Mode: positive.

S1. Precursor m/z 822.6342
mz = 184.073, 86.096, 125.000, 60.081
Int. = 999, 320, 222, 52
Likely the lipid PC O-40:5 (C48H88NO7P, [M+H]+). Elutes at 3.9 min.
Fragment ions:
- 60.081 = C3H10N+
- 86.096 = C5H12N+
- 125.000 = C2H6O4P+
- 184.073 = C5H15NO4P+

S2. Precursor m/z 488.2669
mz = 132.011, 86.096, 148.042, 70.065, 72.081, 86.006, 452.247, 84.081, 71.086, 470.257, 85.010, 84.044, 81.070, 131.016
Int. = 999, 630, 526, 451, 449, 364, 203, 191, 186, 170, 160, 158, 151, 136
Best ion formula, uncertain: C24H42NO7S+. Elutes at 2.6 min.
Fragment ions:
- 70.065 = C4H8N+
- 71.086 = C5H11+
- 72.081 = C4H10N+
- 81.070 = C6H9+
- 84.044 = C4H6NO+
- 84.081 = C5H10N+
- 85.010 = C4H5S+
- 86.006 = C3H4NS+
- 86.096 = C5H12N+
- 131.016 = C5H7O2S+
- 132.011 = C4H6NO2S+
- 148.042 = C5H10NO2S+
- 452.247 = C24H38NO5S+
- 470.257 = C24H40NO6S+

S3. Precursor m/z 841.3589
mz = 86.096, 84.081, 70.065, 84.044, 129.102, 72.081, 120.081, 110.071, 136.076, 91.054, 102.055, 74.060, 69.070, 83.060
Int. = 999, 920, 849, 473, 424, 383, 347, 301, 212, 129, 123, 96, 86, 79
By mass alone: 136.076 C8H10NO+, 129.102 C6H13N2O+, 120.081 C8H10N+, 110.071 C5H8N3+, 102.055 C4H8NO2+, 91.054 C7H7+, 86.096 C5H12N+, 84.081 C5H10N+, 84.044 C4H6NO+, 83.060 C4H7N2+, 74.060 C3H8NO+, 72.081 C4H10N+, 70.065 C4H8N+, 69.070 C5H9+. Often a marker: 136.076 (tyrosine immonium), 120.081 (phenylalanine immonium), 110.071 (histidine immonium); isomers are possible. Formula: undetermined. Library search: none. Elutes at 5.9 min.

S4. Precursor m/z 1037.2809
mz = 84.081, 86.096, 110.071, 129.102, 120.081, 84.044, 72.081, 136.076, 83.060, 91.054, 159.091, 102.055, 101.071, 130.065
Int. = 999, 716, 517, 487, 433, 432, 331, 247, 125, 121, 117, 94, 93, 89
By mass alone: 159.091 C10H11N2+, 136.076 C8H10NO+, 130.065 C9H8N+, 129.102 C6H13N2O+, 120.081 C8H10N+, 110.071 C5H8N3+, 102.055 C4H8NO2+, 101.071 C4H9N2O+, 91.054 C7H7+, 86.096 C5H12N+, 84.081 C5H10N+, 84.044 C4H6NO+, 83.060 C4H7N2+, 72.081 C4H10N+. Often a marker: 136.076 (tyrosine immonium), 120.081 (phenylalanine immonium), 110.071 (histidine immonium); isomers are possible. Formula: undetermined. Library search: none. Elutes at 6.0 min.

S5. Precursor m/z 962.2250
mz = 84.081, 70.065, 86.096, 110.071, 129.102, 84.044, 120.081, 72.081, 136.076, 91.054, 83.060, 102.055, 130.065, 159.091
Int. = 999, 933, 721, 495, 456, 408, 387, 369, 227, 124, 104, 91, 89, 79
By mass alone: 159.091 C10H11N2+, 136.076 C8H10NO+, 130.065 C9H8N+, 129.102 C6H13N2O+, 120.081 C8H10N+, 110.071 C5H8N3+, 102.055 C4H8NO2+, 91.054 C7H7+, 86.096 C5H12N+, 84.081 C5H10N+, 84.044 C4H6NO+, 83.060 C4H7N2+, 72.081 C4H10N+, 70.065 C4H8N+. Often a marker: 136.076 (tyrosine immonium), 120.081 (phenylalanine immonium), 110.071 (histidine immonium); isomers are possible. Formula: undetermined. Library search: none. Elutes at 6.0 min.

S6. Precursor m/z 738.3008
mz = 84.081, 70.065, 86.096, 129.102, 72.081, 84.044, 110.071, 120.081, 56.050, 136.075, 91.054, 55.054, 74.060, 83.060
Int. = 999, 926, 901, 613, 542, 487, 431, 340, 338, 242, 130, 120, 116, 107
By mass alone: 136.075 C8H10NO+, 129.102 C6H13N2O+, 120.081 C8H10N+, 110.071 C5H8N3+, 91.054 C7H7+, 86.096 C5H12N+, 84.081 C5H10N+, 84.044 C4H6NO+, 83.060 C4H7N2+, 74.060 C3H8NO+, 72.081 C4H10N+, 70.065 C4H8N+, 56.050 C3H6N+, 55.054 C4H7+. Often a marker: 136.075 (tyrosine immonium), 120.081 (phenylalanine immonium), 110.071 (histidine immonium); isomers are possible. Formula candidates: C41H44N3O10+ (score 0.12, explains 98%). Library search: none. Elutes at 6.0 min.

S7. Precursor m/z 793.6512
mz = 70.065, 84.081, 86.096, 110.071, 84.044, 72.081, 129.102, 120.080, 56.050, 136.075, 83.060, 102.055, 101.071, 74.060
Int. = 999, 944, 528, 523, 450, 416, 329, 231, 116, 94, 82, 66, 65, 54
By mass alone: 136.075 C8H10NO+, 129.102 C6H13N2O+, 120.080 C8H10N+, 110.071 C5H8N3+, 102.055 C4H8NO2+, 101.071 C4H9N2O+, 86.096 C5H12N+, 84.081 C5H10N+, 84.044 C4H6NO+, 83.060 C4H7N2+, 74.060 C3H8NO+, 72.081 C4H10N+, 70.065 C4H8N+, 56.050 C3H6N+. Often a marker: 120.080 (phenylalanine immonium), 110.071 (histidine immonium), 86.096 (leucine or isoleucine immonium); isomers are possible. Formula: undetermined. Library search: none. Elutes at 6.3 min.

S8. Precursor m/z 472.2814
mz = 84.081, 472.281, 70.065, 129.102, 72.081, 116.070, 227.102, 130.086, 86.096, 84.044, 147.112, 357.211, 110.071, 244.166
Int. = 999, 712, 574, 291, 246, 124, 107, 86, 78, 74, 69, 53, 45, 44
By mass alone: 147.112 C6H15N2O2+, 130.086 C6H12NO2+, 129.102 C6H13N2O+, 116.070 C5H10NO2+, 86.096 C5H12N+, 84.081 C5H10N+, 84.044 C4H6NO+, 72.081 C4H10N+, 70.065 C4H8N+. Often a marker: 84.081 (lysine or pipecolate immonium), 70.065 (proline immonium); isomers are possible. Formula: undetermined. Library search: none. Elutes at 0.7 min.

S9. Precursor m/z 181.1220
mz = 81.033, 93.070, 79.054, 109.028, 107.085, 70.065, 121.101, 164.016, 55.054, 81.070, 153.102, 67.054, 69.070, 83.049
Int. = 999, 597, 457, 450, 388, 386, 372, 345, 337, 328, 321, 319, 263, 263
Precursor loses C2H4O2 to 121.101. By mass alone: 153.102 C8H13N2O+, 121.101 C9H13+, 109.028 C6H5O2+, 107.085 C8H11+, 93.070 C7H9+, 83.049 C5H7O+, 81.070 C6H9+, 81.033 C5H5O+, 79.054 C6H7+, 69.070 C5H9+, 67.054 C5H7+, 55.054 C4H7+. Formula: undetermined. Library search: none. Elutes at 0.1 min.

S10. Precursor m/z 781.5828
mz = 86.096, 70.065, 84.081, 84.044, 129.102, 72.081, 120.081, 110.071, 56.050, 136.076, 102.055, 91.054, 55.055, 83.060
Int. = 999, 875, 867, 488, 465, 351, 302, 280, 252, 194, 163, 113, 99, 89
By mass alone: 136.076 C8H10NO+, 129.102 C6H13N2O+, 120.081 C8H10N+, 110.071 C5H8N3+, 102.055 C4H8NO2+, 91.054 C7H7+, 86.096 C5H12N+, 84.081 C5H10N+, 84.044 C4H6NO+, 83.060 C4H7N2+, 72.081 C4H10N+, 70.065 C4H8N+, 56.050 C3H6N+, 55.055 C4H7+. Often a marker: 136.076 (tyrosine immonium), 120.081 (phenylalanine immonium), 110.071 (histidine immonium); isomers are possible. Formula: undetermined. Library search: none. Elutes at 5.9 min.

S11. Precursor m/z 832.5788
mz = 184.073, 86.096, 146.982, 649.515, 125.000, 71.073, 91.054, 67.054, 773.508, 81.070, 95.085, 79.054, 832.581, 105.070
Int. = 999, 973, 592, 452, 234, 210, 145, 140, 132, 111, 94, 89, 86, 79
Best ion formula, uncertain: C46H84NNaO8P+. Class: Glycerophospholipids. Elutes at 3.4 min.
Fragment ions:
- 67.054 = C5H7+
- 79.054 = C6H7+
- 81.070 = C6H9+
- 86.096 = C5H12N+
- 91.054 = C7H7+
- 95.085 = C7H11+
- 105.070 = C8H9+
- 146.982 = C2H5NaO4P+
- 773.508 = C43H75NaO8P+
- 832.581 = precursor

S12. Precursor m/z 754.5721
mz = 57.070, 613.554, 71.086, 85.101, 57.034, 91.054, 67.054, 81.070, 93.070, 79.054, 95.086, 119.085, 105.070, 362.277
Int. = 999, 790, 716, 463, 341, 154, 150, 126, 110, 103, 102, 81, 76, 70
Best ion formula, uncertain: C43H81NO7P+. Class: Glycerophospholipids. Elutes at 5.5 min.
Fragment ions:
- 57.034 = C3H5O+
- 57.070 = C4H9+
- 67.054 = C5H7+
- 71.086 = C5H11+
- 79.054 = C6H7+
- 81.070 = C6H9+
- 85.101 = C6H13+
- 91.054 = C7H7+
- 93.070 = C7H9+
- 95.086 = C7H11+
- 105.070 = C8H9+
- 119.085 = C9H11+
- 613.554 = C41H73O3+

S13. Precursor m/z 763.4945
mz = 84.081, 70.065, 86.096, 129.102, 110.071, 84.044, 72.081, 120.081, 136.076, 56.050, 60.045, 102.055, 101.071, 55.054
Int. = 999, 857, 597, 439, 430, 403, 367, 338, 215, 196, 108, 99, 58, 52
By mass alone: 136.076 C8H10NO+, 129.102 C6H13N2O+, 120.081 C8H10N+, 110.071 C5H8N3+, 102.055 C4H8NO2+, 101.071 C4H9N2O+, 86.096 C5H12N+, 84.081 C5H10N+, 84.044 C4H6NO+, 72.081 C4H10N+, 70.065 C4H8N+, 60.045 C2H6NO+, 56.050 C3H6N+, 55.054 C4H7+. Often a marker: 136.076 (tyrosine immonium), 120.081 (phenylalanine immonium), 110.071 (histidine immonium); isomers are possible. Formula: undetermined. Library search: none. Elutes at 6.1 min.

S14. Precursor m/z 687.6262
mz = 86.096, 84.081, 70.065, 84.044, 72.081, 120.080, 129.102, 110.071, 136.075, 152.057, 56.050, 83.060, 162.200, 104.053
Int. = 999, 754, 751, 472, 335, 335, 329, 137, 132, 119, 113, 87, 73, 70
By mass alone: 136.075 C8H10NO+, 129.102 C6H13N2O+, 120.080 C8H10N+, 110.071 C5H8N3+, 86.096 C5H12N+, 84.081 C5H10N+, 84.044 C4H6NO+, 83.060 C4H7N2+, 72.081 C4H10N+, 70.065 C4H8N+, 56.050 C3H6N+. Often a marker: 120.080 (phenylalanine immonium), 86.096 (leucine or isoleucine immonium), 84.081 (lysine or pipecolate immonium); isomers are possible. Formula: undetermined. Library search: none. Elutes at 6.0 min.

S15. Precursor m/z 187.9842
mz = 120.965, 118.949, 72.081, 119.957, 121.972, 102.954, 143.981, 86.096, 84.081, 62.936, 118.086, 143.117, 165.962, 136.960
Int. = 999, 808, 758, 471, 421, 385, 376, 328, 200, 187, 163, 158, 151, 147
Likely inorganic or metal-containing ion. Elutes at 5.8 min.

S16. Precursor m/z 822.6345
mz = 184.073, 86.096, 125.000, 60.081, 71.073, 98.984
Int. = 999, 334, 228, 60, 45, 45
Likely the lipid PC O-40:5 (C48H88NO7P, [M+H]+). Elutes at 3.5 min.
Fragment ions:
- 60.081 = C3H10N+
- 86.096 = C5H12N+
- 98.984 = H4O4P+
- 125.000 = C2H6O4P+
- 184.073 = C5H15NO4P+

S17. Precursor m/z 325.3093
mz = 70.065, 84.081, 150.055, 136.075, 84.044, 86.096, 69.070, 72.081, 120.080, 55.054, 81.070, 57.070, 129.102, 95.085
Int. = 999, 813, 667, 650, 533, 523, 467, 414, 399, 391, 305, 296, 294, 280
By mass alone: 120.080 C8H10N+, 95.085 C7H11+, 86.096 C5H12N+, 84.081 C5H10N+, 84.044 C4H6NO+, 81.070 C6H9+, 72.081 C4H10N+, 70.065 C4H8N+, 69.070 C5H9+, 57.070 C4H9+, 55.054 C4H7+. Often a marker: 120.080 (phenylalanine immonium), 86.096 (leucine or isoleucine immonium), 84.081 (lysine or pipecolate immonium); isomers are possible. Formula: undetermined. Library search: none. Elutes at 2.0 min.

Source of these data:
Species: Mus musculus
Acquired on: Q Exactive
Method: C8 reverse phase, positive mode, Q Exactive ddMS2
Distance from anus: 35 cm
Setting: jejunum
Treatment: uninfected control
Material: small intestine tissue
Health: healthy
Time: 89 days post infection
Dataset: Mice GIMap Small-Intestine Positive
